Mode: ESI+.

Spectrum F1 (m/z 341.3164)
strong (>30%): 296.259 [C18H34NO2+ loss of C2H7N] 296.213 279.232 95.086 [C7H11+]
medium (5-30%): 261.222 233.227 [C17H29+] 135.117 [C10H15+] 121.101 [C9H13+] 109.101 [C8H13+] 81.070 [C6H9+]
What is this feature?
Tentative composition C20H41N2O2+. This ion alone may not settle the call. Retention time: 10.4 min.

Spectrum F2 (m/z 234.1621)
strong (>30%): 234.162 [C12H25ClNO+ precursor] 163.148
medium (5-30%): 198.185 [C12H24NO+ loss of HCl] 181.159 114.091 [C6H12NO+] 107.086 [C8H11+] 100.076 [C5H10NO+] 97.101 [C7H13+] 83.086 [C6H11+] 81.070 [C6H9+]
What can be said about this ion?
Tentative composition C12H25ClNO+. Retention time: 9.9 min.

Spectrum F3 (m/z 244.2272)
strong (>30%): 244.226 [C14H30NO2+ precursor] 227.201 [C14H27O2+ loss of NH3] 109.101 [C8H13+] 95.086 [C7H11+] 81.070 [C6H9+]
medium (5-30%): 226.217 [C14H28NO+ loss of H2O] 110.105 97.101 [C7H13+] 96.089 83.086 [C6H11+]
Identity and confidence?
[M+H]+ of C14H29NO2; a weak lead is N-lauroylethanolamine, CCCCCCCCCCCC(=O)NCCO or something close to it. Class: Organonitrogen compounds. Retention time: 9.9 min.

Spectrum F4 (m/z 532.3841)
strong (>30%): 515.358 [C28H51O8+ loss of NH3] 403.233 [C20H35O8+ (*c1ccc(OCCOCCOCCOCCOCCOCCOCCO)cc1)] 277.216 [C18H29O2+ (*CCOCCOc1ccc(C(C)(C)CC(C)(C)C)cc1)] 233.190 [C16H25O+ (*CCOc1ccc(C(C)(C)CC(C)(C)C)cc1)] 165.091 [C10H13O2+] 133.086 121.065 [C8H9O+] 89.060
medium (5-30%): 209.117 [C12H17O3+] 177.112
What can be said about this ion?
Likely CC(C)(C)CC(C)(C)c1ccc(OCCOCCOCCOCCOCCOCCOCCO)cc1 (C28H50O8, [M+NH4]+). Class: Benzene and substituted derivatives. Retention time: 10.5 min.
Structure candidates for C28H50O8 [M+NH4]+, most likely first: CC(C)(C)CC(C)(C)c1ccc(OCCOCCOCCOCCOCCOCCOCCO)cc1 (78%); not listed (22%)

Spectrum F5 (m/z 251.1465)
strong (>30%): 251.146 [C15H23OS+ precursor]
medium (5-30%): 233.154 191.106 177.074 [C11H13S+ loss of C4H10O] 163.058 [C10H11S+ loss of C5H12O] 149.042 [C9H9S+] 135.026 [C8H7S+]
weak (<5%): 191.089 [C12H15S+ loss of C3H8O] 153.037 [C8H9OS+ loss of C7H14] 137.042 [C8H9S+]
Which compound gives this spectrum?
Likely formula C15H22OS ([M+H]+, ion C15H23OS+). Retention time: 9.9 min.

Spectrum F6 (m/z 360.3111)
strong (>30%): 247.206 [C17H27O+] 191.180 [C14H23+] 135.117 [C10H15+] 114.128
medium (5-30%): 177.128 [C12H17O+] 163.112 [C11H15O+] 121.101 [C9H13+] 107.086 [C8H11+] 95.086 [C7H11+] 85.101 [C6H13+]
Best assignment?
Tentative composition C20H42NO4+. This scan alone may not settle the call. Retention time: 9.7 min.

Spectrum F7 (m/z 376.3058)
strong (>30%): 191.179 [C14H23+] 151.097 [C6H15O4+] 135.117 [C10H15+]
medium (5-30%): 376.301 121.101 [C9H13+] 109.101 [C8H13+] 107.086 [C8H11+] 95.086 [C7H11+] 89.060 83.086 [C6H11+]
Annotation?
Likely formula C20H38O5 ([M+NH4]+, ion C20H42NO5+). Retention time: 9.9 min.

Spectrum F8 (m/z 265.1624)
strong (>30%): 265.162 [C16H25OS+ precursor]
medium (5-30%): 191.089 [C12H15S+ loss of C4H10O] 177.073 [C11H13S+ loss of C5H12O] 163.058 [C10H11S+] 149.042 [C9H9S+]
weak (<5%): 248.159 [C16H24S+•] 205.105 [C13H17S+ loss of C3H8O] 153.037 [C8H9OS+] 151.058 [C9H11S+] 135.026 [C8H7S+]
What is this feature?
Tentative composition C16H25OS+. Retention time: 10.2 min.

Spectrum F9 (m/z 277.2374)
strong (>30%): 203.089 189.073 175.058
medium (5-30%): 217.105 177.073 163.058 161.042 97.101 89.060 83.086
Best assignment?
Likely formula C15H32O4 ([M+H]+, ion C15H33O4+). Retention time: 10.0 min.

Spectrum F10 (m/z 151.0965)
strong (>30%): 89.060 [C4H9O2+ (*CCOCCO)]
medium (5-30%): 128.019 109.076 105.003 100.024 95.086 93.070
weak (<5%): 133.086 109.101 107.070
What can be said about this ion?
Likely Triethylene glycol, OCCOCCOCCO (C6H14O4, [M+H]+). Class: Organooxygen compounds. Retention time: 9.8 min.
Structure candidates for C6H14O4 [M+H]+, most likely first: Triethylene glycol, OCCOCCOCCO (80%); not listed (20%)

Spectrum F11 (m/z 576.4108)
strong (>30%): 277.216 [C18H29O2+] 233.190 [C16H25O+] 133.086 [C6H13O3+] 121.065 [C8H9O+] 89.060 [C4H9O2+]
medium (5-30%): 559.385 [C30H55O9+ loss of NH3] 447.259 [C22H39O9+] 177.112 [C8H17O4+] 165.091 [C10H13O2+] 87.044 [C4H7O2+]
Which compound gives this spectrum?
[M+NH4]+ of C30H54O9; best candidate, uncertain: Anapoe-X-114, CC(C)(C)CC(C)(C)c1ccc(OCCOCCOCCOCCOCCOCCOCCOCCO)cc1. Retention time: 10.5 min.
Structure candidates for C30H54O9 [M+NH4]+, most likely first: Anapoe-X-114, CC(C)(C)CC(C)(C)c1ccc(OCCOCCOCCOCCOCCOCCOCCOCCO)cc1 (53%); CCCCCCCCc1ccc(OCCOCCOCCOCCOCCOCCOCCOCCO)cc1 (11%); not listed (36%)

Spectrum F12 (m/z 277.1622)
strong (>30%): 277.162 [C17H25OS+ precursor]
medium (5-30%): 217.105 [C14H17S+ loss of C3H8O] 203.089 [C13H15S+ loss of C4H10O] 189.073 [C12H13S+ loss of C5H12O] 175.058 [C11H11S+]
weak (<5%): 177.073 [C11H13S+] 163.058 [C10H11S+] 161.042 [C10H9S+] 97.101 [C7H13+] 83.086 [C6H11+]
Annotation?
Tentative composition C17H25OS+. This scan alone may not settle the call. Retention time: 10.0 min.

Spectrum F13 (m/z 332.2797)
strong (>30%): 191.179 135.117 [C10H15+] 95.085 [C7H11+]
medium (5-30%): 153.127 [C10H17O+] 149.132 [C11H17+] 121.101 [C9H13+] 109.101 [C8H13+] 107.085 [C8H11+] 93.070 [C7H9+] 83.086 [C6H11+]
What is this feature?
Likely formula C18H34O4 ([M+NH4]+, ion C18H38NO4+). Retention time: 9.7 min.
Structure candidates for C18H34O4 [M+NH4]+, most likely first: CC(C)CC(C)(C#CC(C)(CC(C)C)OCCO)OCCO (29%); not listed (71%)

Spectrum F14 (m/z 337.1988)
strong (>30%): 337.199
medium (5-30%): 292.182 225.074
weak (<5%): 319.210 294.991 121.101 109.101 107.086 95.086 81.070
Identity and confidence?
Low-mass fragments fit 121.101 C9H13+, 109.101 C8H13+, 107.086 C8H11+, 95.086 C7H11+, 81.070 C6H9+. No formula scored well. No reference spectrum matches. Retention time: 10.2 min.

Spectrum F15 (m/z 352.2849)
strong (>30%): 335.280 195.123 133.086 89.060 85.101 [C6H13+]
medium (5-30%): 311.144 289.216 [C19H29O2+ loss of C2H9NO] 177.112 151.097 85.065 [C5H9O+]
Best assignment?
Tentative composition C21H38NO3+. Retention time: 10.2 min.

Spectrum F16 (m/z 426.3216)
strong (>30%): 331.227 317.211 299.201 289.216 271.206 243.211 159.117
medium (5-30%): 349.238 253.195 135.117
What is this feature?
Tentative composition C24H44NO5+. Much of the strong signal is not assigned to this ion. Retention time: 10.1 min.

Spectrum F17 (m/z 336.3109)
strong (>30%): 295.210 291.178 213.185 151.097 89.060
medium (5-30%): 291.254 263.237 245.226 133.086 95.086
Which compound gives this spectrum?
Composition C18H42NO4+; not identified further. Much of the strong signal is not assigned to this ion. Retention time: 10.5 min.

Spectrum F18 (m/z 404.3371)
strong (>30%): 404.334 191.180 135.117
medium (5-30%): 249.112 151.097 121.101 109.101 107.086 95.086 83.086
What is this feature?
Formula candidates: C22H46NO5+ (89% of fragment height). Under C22H46NO5+: assigned ions: 191.180 C14H23+, 151.097 C6H15O4+, 135.117 C10H15+, 121.101 C9H13+, 109.101 C8H13+, 107.086 C8H11+, 95.086 C7H11+, 83.086 C6H11+. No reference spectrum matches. Retention time: 9.9 min.

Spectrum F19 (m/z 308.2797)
strong (>30%): 291.253 [C16H35O4+ loss of NH3] 151.097 [C6H15O4+] 89.060 85.101 [C6H13+]
medium (5-30%): 133.086 107.070 [C4H11O3+]
weak (<5%): 178.167 99.117 85.065 83.086
Best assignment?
[M+NH4]+ of C16H34O4; a weak lead is 2-[2-(2-decoxyethoxy)ethoxy]ethanol, CCCCCCCCCCOCCOCCOCCO or something close to it. Class: Organooxygen compounds. Retention time: 10.2 min.
Structure candidates for C16H34O4 [M+NH4]+, most likely first: 2-[2-(2-decoxyethoxy)ethoxy]ethanol, CCCCCCCCCCOCCOCCOCCO (56%); 2-[2-[2-(8-methylnonoxy)ethoxy]ethoxy]ethanol, CC(C)CCCCCCCOCCOCCOCCO (11%); not listed (33%)

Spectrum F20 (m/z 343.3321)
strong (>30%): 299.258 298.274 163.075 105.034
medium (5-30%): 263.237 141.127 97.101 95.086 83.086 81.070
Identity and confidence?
Neutral losses: C2H7N to 298.274. Low-mass fragments fit 141.127 C9H17O+, 97.101 C7H13+, 95.086 C7H11+, 83.086 C6H11+, 81.070 C6H9+. Formula candidates: C20H43N2O2+ (77% of fragment height). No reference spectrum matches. Retention time: 10.5 min.

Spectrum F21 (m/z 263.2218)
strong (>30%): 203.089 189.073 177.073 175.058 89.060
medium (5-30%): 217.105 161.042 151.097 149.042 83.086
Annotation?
Likely formula C14H30O4 ([M+H]+, ion C14H31O4+). Retention time: 9.7 min.

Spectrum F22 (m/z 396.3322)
strong (>30%): 239.149 [C10H23O6+] 133.086 [C6H13O3+] 89.060 [C4H9O2+]
medium (5-30%): 379.306 [C20H43O6+ loss of NH3] 195.123 [C8H19O5+] 177.112 [C8H17O4+] 151.097 [C6H15O4+] 85.101 [C6H13+]
weak (<5%): 107.070 87.044
Annotation?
[M+NH4]+ of C20H42O6; a weak lead is 2-[2-[2-[2-(2-decoxyethoxy)ethoxy]ethoxy]ethoxy]ethanol, CCCCCCCCCCOCCOCCOCCOCCOCCO or something close to it. Class: Organooxygen compounds. Retention time: 10.4 min.
Structure candidates for C20H42O6 [M+NH4]+, most likely first: 2-[2-[2-[2-(2-decoxyethoxy)ethoxy]ethoxy]ethoxy]ethanol, CCCCCCCCCCOCCOCCOCCOCCOCCO (57%); CCCCC(C)CCCCOCCOCCOCCOCCOCCO (6%); CCCCCC(CCC)COCCOCCOCCOCCOCCO (4%); not listed (33%)

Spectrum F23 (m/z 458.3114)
strong (>30%): 329.160 [C16H25O7+] 197.117 [C11H17O3+] 165.091 [C10H13O2+] 135.080 [C9H11O+] 121.065 [C8H9O+] 103.039 [C4H7O3+] 87.044 [C4H7O2+]
medium (5-30%): 265.144 177.091 [C11H13O2+] 89.060
Identity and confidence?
Likely formula C24H40O7 ([M+NH4]+, ion C24H44NO7+). Retention time: 10.5 min.
Structure candidates for C24H40O7 [M+NH4]+, most likely first: CC(C)(C)CC(C)(C)c1ccc(OCCOCCOCCOCCOCC(=O)O)cc1 (in silico) (12%); CCCCCC(C)(C)c1ccc(OCCOCCOCCOCCOCC(=O)O)cc1 (10%); not listed (78%)

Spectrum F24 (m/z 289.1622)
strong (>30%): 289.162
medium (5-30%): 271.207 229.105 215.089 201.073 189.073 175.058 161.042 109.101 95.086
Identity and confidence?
Formula candidates: C18H25OS+ (90% of fragment height); C12H26NaO6+ (84% of fragment height). Under C18H25OS+: fragment formulas: 229.105 C15H17S+, 215.089 C14H15S+, 201.073 C13H13S+, 189.073 C12H13S+, 175.058 C11H11S+, 161.042 C10H9S+, 109.101 C8H13+, 95.086 C7H11+. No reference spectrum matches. Retention time: 10.4 min.

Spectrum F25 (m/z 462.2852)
strong (>30%): 113.060 [C6H9O2+]
medium (5-30%): 270.898 179.107 [C11H15O2+] 171.139 [C10H19O2+] 133.102 [C10H13+] 107.086 [C8H11+] 95.086 [C7H11+] 93.070 [C7H9+]
weak (<5%): 417.252 380.332
Which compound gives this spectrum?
Tentative composition C26H40NO6+. Retention time: 10.1 min.

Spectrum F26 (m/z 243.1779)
strong (>30%): 243.178 [C14H27OS+ precursor]
medium (5-30%): 123.117 [C9H15+] 109.101 [C8H13+] 97.101 [C7H13+] 95.086 [C7H11+] 83.086 [C6H11+] 81.070 [C6H9+]
weak (<5%): 137.133 [C10H17+] 111.117 [C8H15+] 77.006 [C2H5OS+]
Which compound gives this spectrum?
Likely formula C14H26OS ([M+H]+, ion C14H27OS+). Retention time: 9.9 min.

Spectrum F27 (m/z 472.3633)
strong (>30%): 472.364 [C26H50NO6+ precursor] 427.306 [C24H43O6+ loss of C2H7N] 315.181 [C16H27O6+] 133.086 89.060
medium (5-30%): 277.217 233.190 [C16H25O+] 209.117 [C12H17O3+] 165.091 [C10H13O2+] 121.065 [C8H9O+]
What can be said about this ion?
[M+NH4]+ of C26H46O6; a weak lead is CCOCCOCCOCCOCCOCCOc1ccc(C(C)(C)CC(C)(C)C)cc1 or something close to it. Class: Benzene and substituted derivatives. Retention time: 10.5 min.
Structure candidates for C26H46O6 [M+NH4]+, most likely first: CCOCCOCCOCCOCCOCCOc1ccc(C(C)(C)CC(C)(C)C)cc1 (12%); CCCCCCCC(C)(C)c1ccc(OCCOCCOCCOCCOCCO)cc1 (in silico) (3%); not listed (85%)

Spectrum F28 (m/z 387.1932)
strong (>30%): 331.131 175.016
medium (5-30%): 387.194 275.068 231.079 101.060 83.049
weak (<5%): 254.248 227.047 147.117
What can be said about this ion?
Tentative composition C21H27N2O5+. Retention time: 9.7 min.

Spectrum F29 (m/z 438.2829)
strong (>30%): 438.284 [C22H41NNaO6+ precursor] 406.257 [C21H37NNaO5+ loss of CH4O] 252.157 [C12H23NNaO3+] 119.086 [C9H11+]
medium (5-30%): 262.178 [C14H25NNaO2+] 156.102 [C8H14NO2+] 151.112 [C10H15O+] 127.112 [C8H15O+] 89.060 87.044 [C4H7O2+]
Annotation?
Tentative composition C22H41NNaO6+. This ion alone may not settle the call. Retention time: 10.4 min.

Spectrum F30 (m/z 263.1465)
strong (>30%): 263.147 [C16H23OS+ precursor] 189.073 [C12H13S+ loss of C4H10O]
medium (5-30%): 203.089 [C13H15S+ loss of C3H8O] 175.058 [C11H11S+ loss of C5H12O] 163.058 [C10H11S+] 161.042 [C10H9S+]
weak (<5%): 245.136 [C16H21S+ loss of H2O] 217.105 [C14H17S+ loss of C2H6O] 177.073 [C11H13S+ loss of C5H10O] 83.086 [C6H11+]
Annotation?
Likely formula C16H22OS ([M+H]+, ion C16H23OS+). Retention time: 9.8 min.
Structure candidates for C16H22OS [M+H]+, most likely first: CC1(C)CCCC2(C)c3ccccc3S(=O)CC12 (in silico) (11%); not listed (89%)

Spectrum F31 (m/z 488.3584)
strong (>30%): 359.206 [C18H31O7+ (*c1ccc(OCCOCCOCCOCCOCCOCCO)cc1)] 277.216 165.091 [C10H13O2+] 133.086 121.065 [C8H9O+] 89.060
medium (5-30%): 471.331 [C26H47O7+ loss of NH3] 233.190 [C16H25O+ (*CCOc1ccc(C(C)(C)CC(C)(C)C)cc1)] 177.112 147.080 [C10H11O+]
Annotation?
Likely CC(C)(C)CC(C)(C)c1ccc(OCCOCCOCCOCCOCCOCCO)cc1 (C26H46O7, [M+NH4]+). Class: Benzene and substituted derivatives. Retention time: 10.5 min.
Structure candidates for C26H46O7 [M+NH4]+, most likely first: CC(C)(C)CC(C)(C)c1ccc(OCCOCCOCCOCCOCCOCCO)cc1 (78%); not listed (22%)

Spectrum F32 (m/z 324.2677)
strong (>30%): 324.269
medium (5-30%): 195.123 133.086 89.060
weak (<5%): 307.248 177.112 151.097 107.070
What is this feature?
Low-mass fragments fit 107.070 C4H11O3+, 89.060 C4H9O2+. No formula scored well. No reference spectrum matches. Retention time: 9.6 min.

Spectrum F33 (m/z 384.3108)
strong (>30%): 384.314 [C22H42NO4+ precursor] 272.158 271.155 227.128 [C12H19O4+] 166.095 165.091 [C10H13O2+] 133.086 122.068 121.065 [C8H9O+] 89.060
Annotation?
Likely formula C22H38O4 ([M+NH4]+, ion C22H42NO4+). Retention time: 10.5 min.

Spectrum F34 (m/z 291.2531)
strong (>30%): 151.097 [C6H15O4+] 89.060
medium (5-30%): 231.120 217.105 203.089 189.073 175.058 161.042 133.086 85.101 [C6H13+]
Identity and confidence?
[M+H]+ of C16H34O4; a weak lead is 2-[2-(2-decoxyethoxy)ethoxy]ethanol, CCCCCCCCCCOCCOCCOCCO or something close to it. Class: Organooxygen compounds. Retention time: 10.4 min.
Structure candidates for C16H34O4 [M+H]+, most likely first: 2-[2-(2-decoxyethoxy)ethoxy]ethanol, CCCCCCCCCCOCCOCCOCCO (54%); 2-[2-[2-(8-methylnonoxy)ethoxy]ethoxy]ethanol, CC(C)CCCCCCCOCCOCCOCCO (7%); 2-[2-[2-(3-methylnonoxy)ethoxy]ethoxy]ethanol, CCCCCCC(C)CCOCCOCCOCCO (3%); 2-[2-[2-(7-methylnonoxy)ethoxy]ethoxy]ethanol, CCC(C)CCCCCCOCCOCCOCCO (3%); not listed (33%)

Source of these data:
Source given for the study: environmental samples
MS platform: Q Exactive
Preparation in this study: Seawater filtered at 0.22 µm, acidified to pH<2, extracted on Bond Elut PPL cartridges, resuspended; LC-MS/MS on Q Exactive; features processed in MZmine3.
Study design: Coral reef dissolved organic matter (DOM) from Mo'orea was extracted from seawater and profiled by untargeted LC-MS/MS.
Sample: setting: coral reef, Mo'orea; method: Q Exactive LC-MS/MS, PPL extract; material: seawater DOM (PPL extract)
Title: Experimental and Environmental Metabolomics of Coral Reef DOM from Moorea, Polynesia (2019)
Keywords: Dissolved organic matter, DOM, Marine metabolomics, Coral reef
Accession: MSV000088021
